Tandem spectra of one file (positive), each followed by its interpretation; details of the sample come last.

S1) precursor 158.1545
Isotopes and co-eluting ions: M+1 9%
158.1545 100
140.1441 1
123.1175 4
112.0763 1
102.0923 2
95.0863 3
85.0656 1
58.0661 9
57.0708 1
[M+H]+ of C9H19NO, probably 2,2,6,6-Tetramethyl-4-piperidinol, CC1(C)CC(O)CC(C)(C)N1. Estimated probability 0.75. Eluted at 6.7 min. Collision energy 35.
Annotated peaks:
- 57.0708: C4H9+
- 58.0661: C3H8N+
- 85.0656: C5H9O+ (loss of C4H11N)
- 95.0863: C7H11+ (loss of C2H9NO)
- 102.0923: C5H12NO+ (loss of C4H8)
- 123.1175: C9H15+ (loss of H2O + NH3)
- 140.1441: C9H18N+ (loss of H2O)
- 158.1545: C9H20NO+ (precursor)
Candidates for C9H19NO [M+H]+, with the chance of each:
- 2,2,6,6-Tetramethyl-4-piperidinol, CC1(C)CC(O)CC(C)(C)N1 0.75
- none of these 0.25

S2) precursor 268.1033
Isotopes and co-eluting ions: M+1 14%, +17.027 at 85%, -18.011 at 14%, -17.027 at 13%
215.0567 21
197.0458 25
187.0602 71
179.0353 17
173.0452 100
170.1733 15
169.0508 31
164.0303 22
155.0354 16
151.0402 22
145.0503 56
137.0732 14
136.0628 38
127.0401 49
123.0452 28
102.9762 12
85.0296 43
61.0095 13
Best ion formula, uncertain: C9H18NO8+. Estimated probability 0.84. Eluted at 6.9 min. Collision energy 35.
Annotated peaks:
- 85.0296: C4H5O2+
- 123.0452: C7H7O2+
- 127.0401: C6H7O3+
- 145.0503: C6H9O4+
- 151.0402: C8H7O3+
- 155.0354: C7H7O4+
- 169.0508: C8H9O4+ (loss of CH9NO4)
- 173.0452: C7H9O5+ (loss of C2H9NO3)
- 179.0353: C9H7O4+ (loss of H11NO4)
- 187.0602: C8H11O5+ (loss of CH7NO3)
- 197.0458: C9H9O5+ (loss of H9NO3)
- 215.0567: C9H11O6+ (loss of 2 H2O + NH3)

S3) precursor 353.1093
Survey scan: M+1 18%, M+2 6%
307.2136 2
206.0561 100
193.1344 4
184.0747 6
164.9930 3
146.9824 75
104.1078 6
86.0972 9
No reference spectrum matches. Formula: undetermined. By mass alone: 104.1078 C5H14NO+, 86.0972 C5H12N+. Eluted at 8.3 min. Collision energy 35.

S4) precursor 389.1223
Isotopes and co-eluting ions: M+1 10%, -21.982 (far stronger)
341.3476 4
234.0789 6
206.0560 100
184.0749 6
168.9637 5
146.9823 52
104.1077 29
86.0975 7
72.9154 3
[2M+Na]+ of C5H14NO4P, probably Phosphocholine, C[N+](C)(C)CCOP(=O)([O-])O. Another ion of the same compound would help confirm this. Estimated probability 0.81. Eluted at 8.3 min. Collision energy 35.
Annotated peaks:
- 86.0975: C5H12N+
- 104.1077: C5H14NO+ choline
- 206.0560: C5H14NNaO4P+

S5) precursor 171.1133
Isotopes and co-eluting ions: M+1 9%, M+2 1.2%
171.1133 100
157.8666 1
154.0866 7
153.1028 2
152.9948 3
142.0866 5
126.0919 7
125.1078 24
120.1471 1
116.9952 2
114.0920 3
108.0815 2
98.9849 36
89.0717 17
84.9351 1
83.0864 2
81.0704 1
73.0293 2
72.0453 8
Composition C8H15N2O2+; not identified further. Estimated probability 0.99. Eluted at 8.7 min. Collision energy 35.
Annotated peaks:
- 72.0453: C3H6NO+ (loss of C5H9NO)
- 73.0293: C3H5O2+ (loss of C5H10N2)
- 83.0864: C6H11+ (loss of C2H4N2O2)
- 89.0717: C3H9N2O+ (loss of C5H6O)
- 108.0815: C7H10N+ (loss of CH5NO2)
- 114.0920: C6H12NO+ (loss of C2H3NO)
- 125.1078: C7H13N2+ (loss of CH2O2)
- 126.0919: C7H12NO+ (loss of CH3NO)
- 142.0866: C7H12NO2+ (loss of CH3N)
- 153.1028: C8H13N2O+ (loss of H2O)
- 154.0866: C8H12NO2+ (loss of NH3)
- 171.1133: C8H15N2O2+ (precursor)
Candidates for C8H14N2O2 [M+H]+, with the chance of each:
- 1,5-diazecane-2,6-dione, O=C1CCCCNC(=O)CCN1 0.10
- none of these 0.90

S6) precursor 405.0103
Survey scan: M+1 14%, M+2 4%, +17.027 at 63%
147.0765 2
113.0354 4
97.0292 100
[M+H]+ of C9H14N2O12P2; best candidate, uncertain: Uridine 5'-diphosphate, O=c1ccn(C2OC(COP(=O)(O)OP(=O)(O)O)C(O)C2O)c(=O)[nH]1. Class: Pyrimidine nucleotides. Estimated probability 0.60. Eluted at 9.7 min. Collision energy 35.
Annotated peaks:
- 97.0292: C5H5O2+
- 113.0354: C4H5N2O2+
Candidates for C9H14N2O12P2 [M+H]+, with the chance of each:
- Uridine 5'-diphosphate, O=c1ccn(C2OC(COP(=O)(O)OP(=O)(O)O)C(O)C2O)c(=O)[nH]1 0.60
- none of these 0.40

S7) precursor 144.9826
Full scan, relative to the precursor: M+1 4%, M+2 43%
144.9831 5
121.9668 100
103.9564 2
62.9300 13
Reads as inorganic or metal-containing ion. A better scan would help confirm this. Estimated probability 0.78. Eluted at 11.3 min. Collision energy 40.

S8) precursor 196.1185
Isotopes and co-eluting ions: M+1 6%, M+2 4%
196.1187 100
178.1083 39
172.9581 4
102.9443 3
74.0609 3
[M+H]+ of C7H17NO5; best candidate, uncertain: meglumine, CNCC(O)C(O)C(O)C(O)CO. Estimated probability 0.66. Eluted at 11.7 min. Collision energy 35.
Annotated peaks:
- 74.0609: C3H8NO+
- 178.1083: C7H16NO4+ (loss of H2O)
- 196.1187: C7H18NO5+ (precursor)
Candidates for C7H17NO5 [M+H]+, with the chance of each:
- meglumine, CNCC(O)C(O)C(O)C(O)CO 0.66
- none of these 0.34

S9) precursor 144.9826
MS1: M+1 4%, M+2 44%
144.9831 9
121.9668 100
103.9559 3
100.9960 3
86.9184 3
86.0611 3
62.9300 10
Reads as inorganic or metal-containing ion. A better scan would help confirm this. Estimated probability 0.78. Eluted at 13.5 min. Collision energy 35.

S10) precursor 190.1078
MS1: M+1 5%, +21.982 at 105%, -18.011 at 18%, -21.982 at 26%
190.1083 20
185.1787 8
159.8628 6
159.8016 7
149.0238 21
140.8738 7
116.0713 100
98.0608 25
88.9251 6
Composition C8H16NO4+; not identified further. Class: Carboxylic acids and derivatives. A better scan would help confirm this. Estimated probability 0.98. Eluted at 14.9 min. Collision energy 35.
Annotated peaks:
- 98.0608: C5H8NO+ (loss of C3H8O3)
- 116.0713: C5H10NO2+ (loss of C3H6O2)
- 190.1083: C8H16NO4+ (precursor)

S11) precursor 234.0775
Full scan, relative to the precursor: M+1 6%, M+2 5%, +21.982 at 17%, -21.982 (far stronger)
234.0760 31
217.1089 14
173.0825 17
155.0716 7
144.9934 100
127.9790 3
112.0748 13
[M+Na]+ of C7H17NO4S; best candidate, uncertain: C[N+](C)(CCO)CCCS(=O)(=O)[O-]. Class: Organic sulfonic acids and derivatives. Estimated probability 0.59. Eluted at 15.1 min. Collision energy 35.
Annotated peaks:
- 112.0748: C4H11NNaO+
- 144.9934: C3H6NaO3S+ (loss of C4H11NO)
- 234.0760: C7H17NNaO4S+ (precursor)
Candidates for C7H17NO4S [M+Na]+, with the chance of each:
- C[N+](C)(CCO)CCCS(=O)(=O)[O-] 0.59
- none of these 0.41

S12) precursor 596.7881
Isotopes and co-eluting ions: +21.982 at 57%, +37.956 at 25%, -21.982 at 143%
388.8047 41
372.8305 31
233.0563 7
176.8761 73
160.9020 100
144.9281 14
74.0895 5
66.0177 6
Reads as inorganic or metal-containing ion. Estimated probability 0.80. Eluted at 16.4 min. Collision energy 35.

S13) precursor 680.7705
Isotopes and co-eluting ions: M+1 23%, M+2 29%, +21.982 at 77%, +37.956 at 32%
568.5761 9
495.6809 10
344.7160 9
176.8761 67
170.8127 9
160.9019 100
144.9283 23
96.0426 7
Reads as inorganic or metal-containing ion. Estimated probability 0.65. Eluted at 16.4 min. Collision energy 35.

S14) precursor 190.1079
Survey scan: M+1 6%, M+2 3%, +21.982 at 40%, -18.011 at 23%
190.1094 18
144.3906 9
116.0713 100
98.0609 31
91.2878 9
Composition C8H16NO4+; not identified further. Class: Carboxylic acids and derivatives. Estimated probability 1.00. Eluted at 17.0 min. Collision energy 35.
Annotated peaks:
- 98.0609: C5H8NO+ (loss of C3H8O3)
- 116.0713: C5H10NO2+ (loss of C3H6O2)
- 190.1094: C8H16NO4+ (precursor)

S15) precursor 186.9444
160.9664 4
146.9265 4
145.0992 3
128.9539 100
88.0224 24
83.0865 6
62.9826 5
Reads as inorganic or metal-containing ion. Estimated probability 0.80. The spectrum may be mixed. Eluted at 18.4 min. Collision energy 35.

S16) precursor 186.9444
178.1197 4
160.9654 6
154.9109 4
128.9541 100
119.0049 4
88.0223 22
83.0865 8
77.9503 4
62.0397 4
Reads as inorganic or metal-containing ion. Estimated probability 0.80. The spectrum may be mixed. Eluted at 19.2 min. Collision energy 35.

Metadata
Organism or sample type: Mus musculus
Instrument: Thermo Q Exactive Orbitrap
Treatment: 13C-glucose infusion of dam for 3 hours
Material: fetal heart
Health: diabetic pregnancy (hyperglycemic)
Genotype: Akita diabetic dam
Time: embryonic day 10
Dataset: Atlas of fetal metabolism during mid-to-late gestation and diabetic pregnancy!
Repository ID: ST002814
